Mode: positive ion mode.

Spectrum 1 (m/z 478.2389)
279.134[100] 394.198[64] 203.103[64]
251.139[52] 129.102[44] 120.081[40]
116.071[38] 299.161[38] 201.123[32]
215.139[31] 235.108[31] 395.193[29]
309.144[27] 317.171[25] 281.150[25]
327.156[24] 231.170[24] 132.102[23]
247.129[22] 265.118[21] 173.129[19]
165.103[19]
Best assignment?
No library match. No formula scored well. Small ions: 173.129 C8H17N2O2+, 165.103 C9H13N2O+, 132.102 C6H14NO2+, 116.071 C5H10NO2+. Observed at 47 s.

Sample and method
Organism or sample type: Viridibacillus sp. OK051
Mass spectrometer: Q Exactive
Sample metadata: material: culture supernatant; strain: Viridibacillus sp. OK051; extract: methanol-water (1:1); method: C18 reverse phase, positive mode, Q Exactive; medium: R2A
Dataset: Populus trees 153 microbial isolates
